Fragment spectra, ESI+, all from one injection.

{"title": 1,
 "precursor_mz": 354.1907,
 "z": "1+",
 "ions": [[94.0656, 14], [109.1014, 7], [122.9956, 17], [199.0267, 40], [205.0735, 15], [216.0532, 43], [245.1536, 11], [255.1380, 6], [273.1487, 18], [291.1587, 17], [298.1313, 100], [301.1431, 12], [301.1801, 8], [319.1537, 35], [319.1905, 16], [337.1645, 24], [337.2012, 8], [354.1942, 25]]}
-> The ion is C18H28NO6+. This scan alone may not settle the call. Eluted at 7.2 min.

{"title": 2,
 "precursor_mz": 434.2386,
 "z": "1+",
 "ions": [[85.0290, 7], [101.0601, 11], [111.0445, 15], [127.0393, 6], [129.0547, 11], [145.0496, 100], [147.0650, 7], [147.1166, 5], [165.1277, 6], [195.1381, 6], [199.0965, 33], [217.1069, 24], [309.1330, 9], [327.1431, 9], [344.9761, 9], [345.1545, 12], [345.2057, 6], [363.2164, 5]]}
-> C20H36NO9+; most likely C20H32O9 as [M+NH4]+. No structure assigned. This scan alone may not settle the call. Eluted at 7.2 min.
Annotated peaks: 85.0290: C4H5O2+; 101.0601: C5H9O2+; 111.0445: C6H7O2+; 127.0393: C6H7O3+; 129.0547: C6H9O3+; 145.0496: C6H9O4+; 147.0650: C6H11O4+; 147.1166: C11H15+; 165.1277: C11H17O+; 195.1381: C12H19O2+; 199.0965: C10H15O4+; 217.1069: C10H17O5+; 345.1545: C16H25O8+

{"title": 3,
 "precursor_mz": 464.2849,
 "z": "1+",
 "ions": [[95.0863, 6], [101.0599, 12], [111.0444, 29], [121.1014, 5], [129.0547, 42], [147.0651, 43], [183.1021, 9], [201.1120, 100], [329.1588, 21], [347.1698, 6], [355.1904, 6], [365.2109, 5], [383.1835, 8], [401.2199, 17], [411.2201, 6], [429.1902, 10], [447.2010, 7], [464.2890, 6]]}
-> C22H42NO9+; most likely C22H38O9 as [M+NH4]+. No structure assigned. Eluted at 7.4 min.
Annotated peaks: 95.0863: C7H11+; 101.0599: C5H9O2+; 111.0444: C6H7O2+; 121.1014: C9H13+; 129.0547: C6H9O3+; 147.0651: C6H11O4+; 183.1021: C10H15O3+; 201.1120: C10H17O4+; 347.1698: C16H27O8+; 464.2890: precursor

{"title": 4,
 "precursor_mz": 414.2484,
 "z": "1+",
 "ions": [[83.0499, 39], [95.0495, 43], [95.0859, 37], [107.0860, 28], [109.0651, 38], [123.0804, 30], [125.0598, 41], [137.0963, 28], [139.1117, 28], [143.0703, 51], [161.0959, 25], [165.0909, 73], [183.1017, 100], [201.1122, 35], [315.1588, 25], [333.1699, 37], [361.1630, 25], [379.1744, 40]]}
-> C21H36NO7+; most likely C21H35NO7 as [M+H]+. No structure assigned. Eluted at 7.0 min.
Annotated peaks: 83.0499: C5H7O+; 95.0495: C6H7O+; 95.0859: C7H11+; 107.0860: C8H11+; 109.0651: C7H9O+; 123.0804: C8H11O+; 125.0598: C7H9O2+; 137.0963: C9H13O+; 139.1117: C9H15O+; 143.0703: C7H11O3+; 161.0959: C11H13O+; 165.0909: C10H13O2+; 183.1017: C10H15O3+; 201.1122: C10H17O4+; 315.1588: C19H23O4+; 333.1699: C19H25O5+

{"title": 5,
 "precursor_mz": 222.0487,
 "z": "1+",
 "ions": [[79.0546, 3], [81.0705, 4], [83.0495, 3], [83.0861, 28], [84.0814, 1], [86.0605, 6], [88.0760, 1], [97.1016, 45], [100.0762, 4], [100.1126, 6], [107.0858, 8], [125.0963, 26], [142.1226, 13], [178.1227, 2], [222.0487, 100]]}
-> Tentatively 8-bromooctanamide, NC(=O)CCCCCCCBr (C8H16BrNO, [M+H]+). Eluted at 7.0 min.
Annotated peaks: 79.0546: C6H7+; 81.0705: C6H9+; 83.0495: C5H7O+; 83.0861: C6H11+; 86.0605: C4H8NO+; 97.1016: C7H13+; 100.0762: C5H10NO+; 100.1126: C6H14N+; 107.0858: C8H11+; 142.1226: C8H16NO+; 222.0487: precursor
Possible structures for C8H16BrNO [M+H]+ (probability): 8-bromooctanamide, NC(=O)CCCCCCCBr (51%); something else (49%)

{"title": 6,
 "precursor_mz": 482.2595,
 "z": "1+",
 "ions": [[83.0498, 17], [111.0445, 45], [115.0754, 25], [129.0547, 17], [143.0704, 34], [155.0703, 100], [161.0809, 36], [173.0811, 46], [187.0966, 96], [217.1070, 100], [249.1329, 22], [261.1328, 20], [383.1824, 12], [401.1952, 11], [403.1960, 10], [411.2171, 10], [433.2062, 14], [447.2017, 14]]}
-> C21H40NO11+; most likely C21H36O11 as [M+NH4]+. No structure assigned. Eluted at 7.2 min.
Annotated peaks: 83.0498: C5H7O+; 111.0445: C6H7O2+; 115.0754: C6H11O2+; 129.0547: C6H9O3+; 143.0704: C7H11O3+; 155.0703: C8H11O3+; 161.0809: C7H13O4+; 173.0811: C8H13O4+; 187.0966: C9H15O4+; 217.1070: C10H17O5+; 249.1329: C11H21O6+; 261.1328: C12H21O6+; 403.1960: C19H31O9+; 433.2062: C20H33O10+

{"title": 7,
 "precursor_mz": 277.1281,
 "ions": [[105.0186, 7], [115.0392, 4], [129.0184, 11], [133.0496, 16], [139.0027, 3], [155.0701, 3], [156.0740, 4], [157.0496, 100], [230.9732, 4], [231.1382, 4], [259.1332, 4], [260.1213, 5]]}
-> Tentatively Triethyl citrate, CCOC(=O)CC(O)(CC(=O)OCC)C(=O)OCC (C12H20O7, [M+H]+). Eluted at 6.8 min.
Annotated peaks: 105.0186: C3H5O4+; 129.0184: C5H5O4+; 133.0496: C5H9O4+; 157.0496: C7H9O4+
Possible structures for C12H20O7 [M+H]+ (probability): Triethyl citrate, CCOC(=O)CC(O)(CC(=O)OCC)C(=O)OCC (61%); something else (39%)

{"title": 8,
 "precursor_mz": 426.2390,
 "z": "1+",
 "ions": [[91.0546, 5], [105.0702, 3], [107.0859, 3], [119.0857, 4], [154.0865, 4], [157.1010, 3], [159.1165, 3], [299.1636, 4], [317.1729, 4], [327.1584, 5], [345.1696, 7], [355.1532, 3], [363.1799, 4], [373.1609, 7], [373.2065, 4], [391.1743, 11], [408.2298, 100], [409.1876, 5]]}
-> Neutral losses: H2O to 408.2298. Tentative formulas, best first: C24H32N3O4+ 0.69. The first would be C24H31N3O4 as [M+H]+. Assuming C24H32N3O4+: main product ions: 408.2298 C24H30N3O3+, 91.0546 C7H7+. Eluted at 6.7 min.

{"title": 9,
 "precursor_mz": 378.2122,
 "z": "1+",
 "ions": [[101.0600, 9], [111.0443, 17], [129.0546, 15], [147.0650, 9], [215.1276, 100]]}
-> C17H32NO8+; most likely C17H28O8 as [M+NH4]+. No structure assigned. Eluted at 7.2 min.
Annotated peaks: 101.0600: C5H9O2+; 111.0443: C6H7O2+; 129.0546: C6H9O3+; 147.0650: C6H11O4+; 215.1276: C11H19O4+
Possible structures for C17H28O8 [M+NH4]+ (probability): CC(C)(COC(=O)CCCCC(=O)O)COC(=O)CCCCC(=O)O (30%); 6-[5-(5-carboxypentanoyloxy)pentoxy]-6-oxohexanoic acid, O=C(O)CCCCC(=O)OCCCCCOC(=O)CCCCC(=O)O (10%); 6-[3-(5-carboxypentanoyloxy)pentoxy]-6-oxohexanoic acid, CCC(CCOC(=O)CCCCC(=O)O)OC(=O)CCCCC(=O)O (7%); 6-[4-(5-carboxypentanoyloxy)pentoxy]-6-oxohexanoic acid, CC(CCCOC(=O)CCCCC(=O)O)OC(=O)CCCCC(=O)O (4%); something else (49%)

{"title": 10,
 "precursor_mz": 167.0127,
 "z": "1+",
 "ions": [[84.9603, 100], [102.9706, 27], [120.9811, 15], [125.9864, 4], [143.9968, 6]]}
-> Likely inorganic or metal-containing ion. Eluted at 7.2 min.

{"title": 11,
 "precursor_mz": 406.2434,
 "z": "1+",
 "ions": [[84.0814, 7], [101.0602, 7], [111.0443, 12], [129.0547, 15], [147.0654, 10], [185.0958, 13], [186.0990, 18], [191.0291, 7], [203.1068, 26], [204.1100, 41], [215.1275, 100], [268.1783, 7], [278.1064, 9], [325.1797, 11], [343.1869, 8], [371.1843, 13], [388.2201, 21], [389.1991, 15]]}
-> Tentative composition C19H36NO8+. Eluted at 7.2 min.
Annotated peaks: 101.0602: C5H9O2+; 111.0443: C6H7O2+; 129.0547: C6H9O3+; 147.0654: C6H11O4+; 185.0958: C13H13O+; 203.1068: C13H15O2+; 215.1275: C11H19O4+

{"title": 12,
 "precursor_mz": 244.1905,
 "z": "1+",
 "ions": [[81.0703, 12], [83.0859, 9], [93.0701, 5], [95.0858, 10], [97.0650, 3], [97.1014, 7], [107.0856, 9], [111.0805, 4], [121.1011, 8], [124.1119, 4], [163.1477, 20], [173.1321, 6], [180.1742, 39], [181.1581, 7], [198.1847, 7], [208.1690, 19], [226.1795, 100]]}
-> C13H26NO3+; most likely C13H25NO3 as [M+H]+. No structure assigned. Eluted at 7.4 min.
Annotated peaks: 81.0703: C6H9+; 83.0859: C6H11+; 93.0701: C7H9+; 95.0858: C7H11+; 97.1014: C7H13+; 107.0856: C8H11+; 121.1011: C9H13+; 163.1477: C12H19+; 173.1321: C13H17+; 180.1742: C12H22N+; 181.1581: C12H21O+; 198.1847: C12H24NO+; 208.1690: C13H22NO+
Possible structures for C13H25NO3 [M+H]+ (probability): 13-amino-13-oxotridecanoic acid, NC(=O)CCCCCCCCCCCC(=O)O (in silico) (21%); something else (79%)

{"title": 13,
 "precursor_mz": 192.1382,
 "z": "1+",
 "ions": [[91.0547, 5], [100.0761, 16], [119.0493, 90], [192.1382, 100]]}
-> [M+H]+ of C12H17NO, probably DEET, CCN(CC)C(=O)c1cccc(C)c1. Eluted at 7.4 min.
Annotated peaks: 91.0547: C7H7+ (piece *c1cccc(C)c1); 100.0761: C5H10NO+ (piece *C(=O)N(CC)CC); 119.0493: C8H7O+ (piece *C(=O)c1cccc(C)c1); 192.1382: precursor
Possible structures for C12H17NO [M+H]+ (probability): DEET, CCN(CC)C(=O)c1cccc(C)c1 (73%); something else (27%)

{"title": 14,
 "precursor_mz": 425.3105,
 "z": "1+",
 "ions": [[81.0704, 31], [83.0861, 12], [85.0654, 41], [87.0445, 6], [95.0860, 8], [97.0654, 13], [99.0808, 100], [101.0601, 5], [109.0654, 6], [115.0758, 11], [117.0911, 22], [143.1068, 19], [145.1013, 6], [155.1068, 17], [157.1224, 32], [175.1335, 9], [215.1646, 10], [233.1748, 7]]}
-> C21H45O8+; most likely C21H44O8 as [M+H]+. No structure assigned. Eluted at 7.3 min.
Annotated peaks: 81.0704: C6H9+; 83.0861: C6H11+; 85.0654: C5H9O+; 87.0445: C4H7O2+; 95.0860: C7H11+; 97.0654: C6H9O+; 99.0808: C6H11O+; 101.0601: C5H9O2+; 109.0654: C7H9O+; 115.0758: C6H11O2+; 117.0911: C6H13O2+; 143.1068: C8H15O2+; 145.1013: C11H13+; 155.1068: C9H15O2+; 157.1224: C9H17O2+; 175.1335: C9H19O3+; 215.1646: C12H23O3+; 233.1748: C12H25O4+

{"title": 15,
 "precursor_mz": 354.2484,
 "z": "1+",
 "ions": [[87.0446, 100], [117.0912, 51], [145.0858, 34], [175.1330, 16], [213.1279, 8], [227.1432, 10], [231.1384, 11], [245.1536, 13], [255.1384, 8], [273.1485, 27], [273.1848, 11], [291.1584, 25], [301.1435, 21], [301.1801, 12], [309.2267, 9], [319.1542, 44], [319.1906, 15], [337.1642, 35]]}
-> C16H36NO7+; most likely C16H32O7 as [M+NH4]+. No structure assigned. Some main peaks are unassigned, so the spectrum may be mixed. Eluted at 6.9 min.

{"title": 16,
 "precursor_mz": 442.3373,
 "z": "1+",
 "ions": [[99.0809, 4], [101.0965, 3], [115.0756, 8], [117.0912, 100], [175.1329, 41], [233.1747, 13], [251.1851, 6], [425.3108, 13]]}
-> [M+NH4]+ of C21H44O8, probably PPG (7), CC(O)COC(C)COC(C)COC(C)COC(C)COC(C)COC(C)CO. Eluted at 7.0 min.
Annotated peaks: 115.0756: C6H11O2+; 117.0912: C6H13O2+; 175.1329: C9H19O3+; 233.1747: C12H25O4+; 251.1851: C12H27O5+; 425.3108: C21H45O8+
Possible structures for C21H44O8 [M+NH4]+ (probability): PPG (7), CC(O)COC(C)COC(C)COC(C)COC(C)COC(C)COC(C)CO (76%); CC(O)COCC(C)OCC(C)OCC(C)OCC(C)OCC(C)OCC(C)O (4%); something else (20%)

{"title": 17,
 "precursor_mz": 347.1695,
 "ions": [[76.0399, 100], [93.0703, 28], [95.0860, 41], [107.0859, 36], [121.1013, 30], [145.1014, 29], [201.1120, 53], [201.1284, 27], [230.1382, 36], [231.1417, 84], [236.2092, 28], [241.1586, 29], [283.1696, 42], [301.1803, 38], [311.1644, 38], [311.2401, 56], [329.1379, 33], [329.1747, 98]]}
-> C16H27O8+; most likely C16H26O8 as [M+H]+. No structure assigned. This scan alone may not settle the call. Eluted at 6.7 min.
Annotated peaks: 93.0703: C7H9+; 95.0860: C7H11+; 107.0859: C8H11+; 121.1013: C9H13+; 145.1014: C11H13+; 201.1120: C10H17O4+; 201.1284: C14H17O+
Possible structures for C16H26O8 [M+H]+ (probability): 6-[4-(5-carboxypentanoyloxy)butoxy]-6-oxohexanoic acid, O=C(O)CCCCC(=O)OCCCCOC(=O)CCCCC(=O)O (42%); 6-[3-(5-carboxypentanoyloxy)butoxy]-6-oxohexanoic acid, CC(CCOC(=O)CCCCC(=O)O)OC(=O)CCCCC(=O)O (13%); CC(COC(=O)CCCCC(=O)O)COC(=O)CCCCC(=O)O (5%); something else (40%)

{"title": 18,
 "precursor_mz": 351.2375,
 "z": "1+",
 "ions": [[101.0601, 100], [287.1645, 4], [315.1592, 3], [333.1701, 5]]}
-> Fragments with one fitting formula: 101.0601 C5H9O2+. Tentative formulas, best first: C17H35O7+ 0.44. Eluted at 7.1 min.

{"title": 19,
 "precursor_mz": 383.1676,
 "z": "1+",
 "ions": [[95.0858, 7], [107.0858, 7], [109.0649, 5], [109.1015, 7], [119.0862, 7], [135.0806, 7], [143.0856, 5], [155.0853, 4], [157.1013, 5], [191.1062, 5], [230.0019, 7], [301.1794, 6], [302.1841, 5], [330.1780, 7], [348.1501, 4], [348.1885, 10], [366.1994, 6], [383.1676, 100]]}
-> C17H28NaO8+; most likely C17H28O8 as [M+Na]+. No structure assigned. Another ion of the same compound would help confirm this. Eluted at 7.3 min.
Annotated peaks: 95.0858: C7H11+; 107.0858: C8H11+; 109.0649: C7H9O+; 109.1015: C8H13+; 119.0862: C9H11+; 135.0806: C9H11O+; 143.0856: C11H11+; 155.0853: C12H11+; 157.1013: C12H13+; 191.1062: C12H15O2+; 383.1676: precursor

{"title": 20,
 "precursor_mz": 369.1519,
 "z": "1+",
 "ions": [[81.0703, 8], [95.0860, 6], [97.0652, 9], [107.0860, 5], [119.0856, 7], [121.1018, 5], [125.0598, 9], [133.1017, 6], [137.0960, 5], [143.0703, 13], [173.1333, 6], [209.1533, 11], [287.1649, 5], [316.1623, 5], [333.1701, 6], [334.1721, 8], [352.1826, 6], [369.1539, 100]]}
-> Tentative composition C16H26NaO8+. Another ion of the same compound would help confirm this. Eluted at 6.7 min.
Annotated peaks: 81.0703: C6H9+; 95.0860: C7H11+; 97.0652: C6H9O+; 107.0860: C8H11+; 119.0856: C9H11+; 121.1018: C9H13+; 125.0598: C7H9O2+; 133.1017: C10H13+; 137.0960: C9H13O+; 143.0703: C7H11O3+; 173.1333: C13H17+; 209.1533: C13H21O2+; 369.1539: precursor

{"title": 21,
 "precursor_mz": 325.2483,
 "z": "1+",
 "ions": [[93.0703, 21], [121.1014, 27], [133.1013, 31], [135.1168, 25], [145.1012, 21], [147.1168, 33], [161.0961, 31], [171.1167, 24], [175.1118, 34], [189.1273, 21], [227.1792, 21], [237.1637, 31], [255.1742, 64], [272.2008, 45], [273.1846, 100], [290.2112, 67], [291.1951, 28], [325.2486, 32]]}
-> C18H33N2O3+; most likely C18H32N2O3 as [M+H]+. No structure assigned. This scan alone may not settle the call. Eluted at 6.9 min.
Annotated peaks: 93.0703: C7H9+; 121.1014: C9H13+; 133.1013: C10H13+; 135.1168: C10H15+; 145.1012: C11H13+; 147.1168: C11H15+; 161.0961: C11H13O+; 171.1167: C13H15+; 175.1118: C12H15O+; 227.1792: C17H23+; 272.2008: C18H26NO+; 290.2112: C18H28NO2+; 325.2486: precursor

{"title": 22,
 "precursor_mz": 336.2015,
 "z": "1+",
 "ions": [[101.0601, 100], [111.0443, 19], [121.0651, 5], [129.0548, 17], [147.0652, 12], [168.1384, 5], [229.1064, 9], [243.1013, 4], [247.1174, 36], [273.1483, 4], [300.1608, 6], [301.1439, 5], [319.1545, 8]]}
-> C15H30NO7+; most likely C15H26O7 as [M+NH4]+. No structure assigned. Eluted at 7.0 min.
Annotated peaks: 101.0601: C5H9O2+; 111.0443: C6H7O2+; 121.0651: C8H9O+; 129.0548: C6H9O3+; 147.0652: C6H11O4+; 168.1384: C10H18NO+; 247.1174: C11H19O6+
Possible structures for C15H26O7 [M+NH4]+ (probability): 5-[6-(4-hydroxybutoxy)-6-oxohexanoyl]oxypentanoic acid, O=C(O)CCCCOC(=O)CCCCC(=O)OCCCCO (20%); something else (80%)

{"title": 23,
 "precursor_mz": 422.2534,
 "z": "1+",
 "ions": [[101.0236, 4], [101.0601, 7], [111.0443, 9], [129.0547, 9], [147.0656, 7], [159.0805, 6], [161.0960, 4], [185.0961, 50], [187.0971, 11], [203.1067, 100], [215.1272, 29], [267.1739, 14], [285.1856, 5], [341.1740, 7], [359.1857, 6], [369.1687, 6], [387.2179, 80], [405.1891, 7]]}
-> C23H36NO6+; most likely C23H32O6 as [M+NH4]+. No structure assigned. Eluted at 7.3 min.
Annotated peaks: 101.0236: C4H5O3+; 101.0601: C5H9O2+; 111.0443: C6H7O2+; 129.0547: C6H9O3+; 147.0656: C6H11O4+; 159.0805: C11H11O+; 161.0960: C11H13O+; 185.0961: C13H13O+; 187.0971: C9H15O4+; 203.1067: C13H15O2+; 215.1272: C11H19O4+; 285.1856: C19H25O2+; 359.1857: C21H27O5+; 387.2179: C23H31O5+

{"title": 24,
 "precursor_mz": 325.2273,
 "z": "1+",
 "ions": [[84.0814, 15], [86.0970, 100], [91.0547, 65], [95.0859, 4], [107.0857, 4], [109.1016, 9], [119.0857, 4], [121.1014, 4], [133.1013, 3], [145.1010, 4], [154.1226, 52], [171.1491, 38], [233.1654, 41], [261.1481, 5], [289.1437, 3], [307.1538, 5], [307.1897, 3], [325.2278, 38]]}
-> Tentatively Denatonium, CC[N+](CC)(CC(=O)Nc1c(C)cccc1C)Cc1ccccc1 (C21H29N2O, [M]+). Eluted at 6.8 min.
Annotated peaks: 84.0814: C5H10N+; 86.0970: C5H12N+; 91.0547: C7H7+; 95.0859: C7H11+; 109.1016: C8H13+; 119.0857: C9H11+; 145.1010: C11H13+; 154.1226: C9H16NO+; 171.1491: C9H19N2O+; 233.1654: C14H21N2O+; 325.2278: precursor
Possible structures for C21H29N2O [M]+ (probability): Denatonium, CC[N+](CC)(CC(=O)Nc1c(C)cccc1C)Cc1ccccc1 (67%); something else (33%)

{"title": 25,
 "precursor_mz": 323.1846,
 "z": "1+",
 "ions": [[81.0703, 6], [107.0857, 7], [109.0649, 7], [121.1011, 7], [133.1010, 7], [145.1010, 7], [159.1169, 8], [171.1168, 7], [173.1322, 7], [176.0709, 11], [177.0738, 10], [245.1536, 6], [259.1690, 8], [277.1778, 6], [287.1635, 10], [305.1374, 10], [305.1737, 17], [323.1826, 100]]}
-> Neutral losses: H2O to 305.1737, 2 H2O to 287.1635, CH2O2 + H2O to 259.1690. Fragments with one fitting formula: 173.1322 C13H17+, 171.1168 C13H15+, 159.1169 C12H15+, 145.1010 C11H13+, 133.1010 C10H13+, 121.1011 C9H13+, 109.0649 C7H9O+, 107.0857 C8H11+, 81.0703 C6H9+. Eluted at 7.2 min.

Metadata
Source given for the study: environmental samples
MS platform: Q Exactive
Method: C18 reverse phase, Q Exactive
Extract: solid phase extraction (PPL), methanol elution
Material: seawater dissolved organic matter
Setting: reef
Depth (m): 10
Data set: DOM samples from Aruba 2019
Accession: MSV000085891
